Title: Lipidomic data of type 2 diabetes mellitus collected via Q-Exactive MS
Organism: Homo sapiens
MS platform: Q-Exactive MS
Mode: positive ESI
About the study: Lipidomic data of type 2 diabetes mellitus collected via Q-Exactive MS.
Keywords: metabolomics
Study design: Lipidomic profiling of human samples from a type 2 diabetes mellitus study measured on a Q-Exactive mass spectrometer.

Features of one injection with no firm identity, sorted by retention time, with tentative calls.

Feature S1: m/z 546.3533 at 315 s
[104.107]=100 [C5H14NO+]  [546.352]=58 [C26H54NNaO7P+ (precursor)]  [487.279]=52  [146.982]=21 [C2H5NaO4P+]  [86.097]=20 [C5H12N+]  [341.304]=9  [488.282]=6  [195.036]=5  [57.071]=3  [60.081]=3  [85.102]=3  [71.086]=3  [95.086]=2  [116.968]=2
Result: C26H54NNaO7P+; most likely C26H54NO7P as [M+Na]+. No structure assigned. Likely class: Glycerophospholipids. Confidence 0.98.

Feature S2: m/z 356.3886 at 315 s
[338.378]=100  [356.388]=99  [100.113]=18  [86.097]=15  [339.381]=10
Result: C23H50NO+; most likely C23H49NO as [M+H]+. No structure assigned.

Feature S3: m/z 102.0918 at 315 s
[59.050]=100 [C3H7O+]  [61.029]=45  [74.097]=39 [C4H12N+]  [53.003]=29  [60.045]=22 [C2H6NO+]  [102.092]=15 [C5H12NO+ (precursor)]  [58.066]=15 [C3H8N+]  [60.053]=7  [72.081]=7 [C4H10N+]  [60.082]=6 [C3H10N+]  [84.089]=6  [84.081]=4 [C5H10N+]  [67.990]=3
Result: Tentative composition C5H12NO+. Confidence 0.90.

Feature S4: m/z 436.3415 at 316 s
[149.023]=100 [C8H5O3+]  [110.072]=79  [156.077]=44  [71.086]=22 [C5H11+]  [419.255]=16  [167.034]=14 [C8H7O4+]  [57.071]=14 [C4H9+]  [279.159]=7  [81.071]=7 [C6H9+]  [73.029]=6 [C3H5O2+]  [95.086]=5 [C7H11+]  [89.060]=3  [83.050]=3  [181.026]=3  [109.101]=3  [69.071]=3  [391.340]=2  [121.101]=2  [195.122]=2  [83.086]=2  [376.259]=2  [67.055]=2  [85.102]=2
Result: C26H46NO4+; most likely C26H42O4 as [M+NH4]+. No structure assigned. Likely class: Benzene and substituted derivatives. A better scan would help confirm this. Confidence 0.85.
Possible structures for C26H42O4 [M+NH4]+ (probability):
- Dinonyl phthalate, CCCCCCCCCOC(=O)c1ccccc1C(=O)OCCCCCCCCC, p=0.10
- Octyl decyl phthalate, CCCCCCCCCCOC(=O)c1ccccc1C(=O)OCCCCCCCC, p=0.05
- 1-O-heptyl 2-O-undecyl benzene-1,2-dicarboxylate, CCCCCCCCCCCOC(=O)c1ccccc1C(=O)OCCCCCCC, p=0.03
- bis(2-ethylheptyl) benzene-1,2-dicarboxylate, CCCCCC(CC)COC(=O)c1ccccc1C(=O)OCC(CC)CCCCC, p=0.03
- none of these, p=0.79

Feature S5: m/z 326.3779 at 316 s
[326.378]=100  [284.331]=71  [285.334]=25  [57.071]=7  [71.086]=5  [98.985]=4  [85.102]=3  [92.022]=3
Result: Composition C22H48N+; not identified further.

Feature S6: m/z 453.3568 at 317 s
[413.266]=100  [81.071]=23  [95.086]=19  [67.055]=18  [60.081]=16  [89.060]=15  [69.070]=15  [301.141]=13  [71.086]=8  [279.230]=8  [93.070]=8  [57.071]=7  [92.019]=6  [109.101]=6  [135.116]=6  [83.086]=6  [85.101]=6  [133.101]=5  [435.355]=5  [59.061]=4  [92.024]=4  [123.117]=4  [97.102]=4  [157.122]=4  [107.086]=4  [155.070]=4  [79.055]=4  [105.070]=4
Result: Tentative composition C27H49O5+. Much of the strong signal is not assigned to this ion.

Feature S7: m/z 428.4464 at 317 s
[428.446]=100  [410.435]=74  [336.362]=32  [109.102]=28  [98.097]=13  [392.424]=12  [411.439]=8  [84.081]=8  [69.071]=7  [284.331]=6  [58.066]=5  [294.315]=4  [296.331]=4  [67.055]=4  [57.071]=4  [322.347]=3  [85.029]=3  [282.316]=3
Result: C27H58NO2+; most likely C27H57NO2 as [M+H]+. No structure assigned.

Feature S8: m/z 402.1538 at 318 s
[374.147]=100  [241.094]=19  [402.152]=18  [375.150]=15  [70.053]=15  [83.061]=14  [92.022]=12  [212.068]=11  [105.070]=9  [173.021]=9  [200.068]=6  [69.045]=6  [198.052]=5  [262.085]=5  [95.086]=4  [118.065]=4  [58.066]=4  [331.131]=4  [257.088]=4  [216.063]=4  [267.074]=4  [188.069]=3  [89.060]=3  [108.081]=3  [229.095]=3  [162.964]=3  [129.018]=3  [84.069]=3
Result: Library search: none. No formula scored well. By mass alone: 105.070 C8H9+, 83.061 C4H7N2+, 69.045 C3H5N2+.

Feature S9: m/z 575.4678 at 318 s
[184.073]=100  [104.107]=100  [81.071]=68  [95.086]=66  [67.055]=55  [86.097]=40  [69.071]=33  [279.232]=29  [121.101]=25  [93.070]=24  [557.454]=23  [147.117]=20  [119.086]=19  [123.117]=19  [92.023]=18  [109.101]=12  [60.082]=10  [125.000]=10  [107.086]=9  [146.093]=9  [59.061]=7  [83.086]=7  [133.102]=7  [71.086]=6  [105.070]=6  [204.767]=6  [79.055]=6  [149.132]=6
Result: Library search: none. No formula scored well. By mass alone: 147.117 C11H15+, 146.093 C5H12N3O2+, 133.102 C10H13+, 123.117 C9H15+, 121.101 C9H13+, 119.086 C9H11+, 109.101 C8H13+, 107.086 C8H11+, 105.070 C8H9+, 104.107 C5H14NO+, 95.086 C7H11+, 93.070 C7H9+, 86.097 C5H12N+, 83.086 C6H11+, 81.071 C6H9+, 79.055 C6H7+, 71.086 C5H11+, 69.071 C5H9+, 67.055 C5H7+, 59.061 C2H7N2+. Often a marker: 104.107 (choline); isomers are possible.

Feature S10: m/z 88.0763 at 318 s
[88.076]=100 [C4H10NO+ (precursor)]  [70.066]=28 [C4H8N+]  [72.045]=11 [C3H6NO+]  [72.999]=2  [72.081]=1
Result: C4H10NO+; most likely C4H9NO as [M+H]+. No structure assigned. Confidence 0.83.

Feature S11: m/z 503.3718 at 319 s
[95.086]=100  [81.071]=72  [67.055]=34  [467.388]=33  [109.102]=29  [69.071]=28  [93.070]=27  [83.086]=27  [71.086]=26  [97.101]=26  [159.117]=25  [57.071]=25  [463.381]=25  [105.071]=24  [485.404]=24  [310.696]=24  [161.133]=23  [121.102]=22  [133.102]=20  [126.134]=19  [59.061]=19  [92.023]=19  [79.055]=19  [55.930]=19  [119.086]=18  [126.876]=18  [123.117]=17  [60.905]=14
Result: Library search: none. Candidate ion formulas, none certain: C31H51O5+ 0.29. By mass alone: 161.133 C12H17+, 133.102 C10H13+, 123.117 C9H15+, 121.102 C9H13+, 119.086 C9H11+, 109.102 C8H13+, 105.071 C8H9+, 95.086 C7H11+, 93.070 C7H9+, 83.086 C6H11+, 81.071 C6H9+, 79.055 C6H7+, 71.086 C5H11+, 69.071 C5H9+, 67.055 C5H7+, 59.061 C2H7N2+.

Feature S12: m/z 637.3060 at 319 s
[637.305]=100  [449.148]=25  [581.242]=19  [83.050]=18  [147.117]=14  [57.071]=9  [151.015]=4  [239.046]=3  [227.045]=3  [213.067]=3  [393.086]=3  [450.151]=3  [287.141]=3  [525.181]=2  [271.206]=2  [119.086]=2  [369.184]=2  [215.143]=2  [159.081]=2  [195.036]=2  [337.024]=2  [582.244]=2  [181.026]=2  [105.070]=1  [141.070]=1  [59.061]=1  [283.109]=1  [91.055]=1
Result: C33H51O8P2+; most likely C33H50O8P2 as [M+H]+. No structure assigned.

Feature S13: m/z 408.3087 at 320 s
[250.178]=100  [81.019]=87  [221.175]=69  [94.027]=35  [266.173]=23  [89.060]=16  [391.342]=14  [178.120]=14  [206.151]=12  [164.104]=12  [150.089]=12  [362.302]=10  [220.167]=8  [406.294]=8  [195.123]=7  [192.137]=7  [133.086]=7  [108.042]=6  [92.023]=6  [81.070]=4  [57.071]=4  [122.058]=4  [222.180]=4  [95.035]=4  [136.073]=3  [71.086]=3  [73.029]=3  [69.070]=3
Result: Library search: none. No formula scored well. By mass alone: 133.086 C6H13O3+, 89.060 C4H9O2+. Often a marker: 89.060 (polyethylene glycol unit); isomers are possible.

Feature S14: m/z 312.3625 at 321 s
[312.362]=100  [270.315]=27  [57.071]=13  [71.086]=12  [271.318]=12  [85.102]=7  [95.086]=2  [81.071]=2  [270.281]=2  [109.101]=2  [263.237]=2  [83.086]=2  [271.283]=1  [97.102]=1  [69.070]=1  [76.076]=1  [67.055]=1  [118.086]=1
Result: Composition C21H46N+; not identified further.

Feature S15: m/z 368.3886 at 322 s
[368.388]=100 [C24H50NO+ (precursor)]  [350.377]=11  [81.070]=9 [C6H9+]  [340.356]=8  [58.066]=8 [C3H8N+]  [57.071]=8 [C4H9+]  [296.331]=7  [95.086]=7 [C7H11+]  [83.086]=7 [C6H11+]  [71.086]=6 [C5H11+]  [123.117]=4 [C9H15+]  [69.070]=4 [C5H9+]  [67.055]=4 [C5H7+]  [109.101]=4 [C8H13+]  [97.102]=3 [C7H13+]  [85.102]=3 [C6H13+]  [228.195]=2  [116.968]=2  [112.113]=1 [C7H14N+]  [195.037]=1  [193.020]=1  [92.019]=1  [79.055]=1 [C6H7+]  [151.148]=1 [C11H19+]  [98.097]=1 [C6H12N+]  [71.049]=1 [C4H7O+]  [351.381]=1  [350.307]=1
Result: C24H50NO+; most likely C24H49NO as [M+H]+. No structure assigned. Confidence 0.77.

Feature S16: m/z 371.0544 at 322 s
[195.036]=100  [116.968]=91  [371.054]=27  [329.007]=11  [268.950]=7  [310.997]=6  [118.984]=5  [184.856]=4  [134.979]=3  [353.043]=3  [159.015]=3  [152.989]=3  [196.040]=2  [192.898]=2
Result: Likely metal adduct ion. Confidence 0.78.

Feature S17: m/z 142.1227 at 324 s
[84.081]=100 [C5H10N+]  [142.123]=60 [C8H16NO+ (precursor)]  [58.066]=35 [C3H8N+]  [71.061]=5  [72.045]=4 [C3H6NO+]  [85.085]=3  [83.086]=3  [60.045]=2
Result: C8H16NO+; most likely C8H15NO as [M+H]+. No structure assigned. Confidence 0.72.

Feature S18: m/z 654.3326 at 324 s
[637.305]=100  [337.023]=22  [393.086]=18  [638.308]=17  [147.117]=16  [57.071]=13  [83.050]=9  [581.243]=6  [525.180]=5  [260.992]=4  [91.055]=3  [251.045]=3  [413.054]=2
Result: Tentative composition C33H54NO8P2+.

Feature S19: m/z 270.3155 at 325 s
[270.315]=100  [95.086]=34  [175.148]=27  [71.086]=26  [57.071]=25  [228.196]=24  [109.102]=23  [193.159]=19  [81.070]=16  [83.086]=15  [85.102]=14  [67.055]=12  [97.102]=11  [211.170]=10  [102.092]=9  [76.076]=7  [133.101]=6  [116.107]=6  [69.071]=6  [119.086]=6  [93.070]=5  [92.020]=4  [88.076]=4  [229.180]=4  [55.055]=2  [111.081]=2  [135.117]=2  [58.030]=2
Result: Composition C18H40N+; not identified further.
